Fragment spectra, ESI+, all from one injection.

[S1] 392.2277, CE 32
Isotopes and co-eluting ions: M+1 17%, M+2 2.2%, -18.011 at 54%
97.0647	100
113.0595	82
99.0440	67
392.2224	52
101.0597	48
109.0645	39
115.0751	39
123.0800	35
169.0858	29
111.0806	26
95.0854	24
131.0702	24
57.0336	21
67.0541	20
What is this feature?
Formula candidates: C18H34NO8+ 0.89. The first would be C18H30O8 as [M+NH4]+. Assuming C18H34NO8+: fragments: 113.0595 C6H9O2+, 101.0597 C5H9O2+, 99.0440 C5H7O2+, 97.0647 C6H9O+. Observed at 0.6 min.

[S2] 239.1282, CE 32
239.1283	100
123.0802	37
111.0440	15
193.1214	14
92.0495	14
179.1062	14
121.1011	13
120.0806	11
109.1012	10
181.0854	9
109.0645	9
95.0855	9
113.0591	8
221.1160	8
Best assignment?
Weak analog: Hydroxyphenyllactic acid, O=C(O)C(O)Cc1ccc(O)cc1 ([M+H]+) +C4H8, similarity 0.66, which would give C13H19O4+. Formula candidates: C13H19O4+ 0.93. The first would be C13H18O4 as [M+H]+. Mass differences fit CH2O2 to 193.1214, C2H4O2 to 179.1062. Fragments with one fitting formula: 109.1012 C8H13+. The spectrum may be mixed. Observed at 0.8 min.

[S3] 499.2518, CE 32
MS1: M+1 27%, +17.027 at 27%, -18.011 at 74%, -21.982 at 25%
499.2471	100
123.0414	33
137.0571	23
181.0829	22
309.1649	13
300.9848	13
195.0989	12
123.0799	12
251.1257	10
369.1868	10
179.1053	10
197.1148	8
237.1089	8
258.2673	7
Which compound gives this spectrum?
Formula candidates: C23H40NaO10+ 0.35. Observed at 1.1 min.

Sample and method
Sample origin: Mus musculus
Acquired on: Thermo Q Exactive HF hybrid Orbitrap
Run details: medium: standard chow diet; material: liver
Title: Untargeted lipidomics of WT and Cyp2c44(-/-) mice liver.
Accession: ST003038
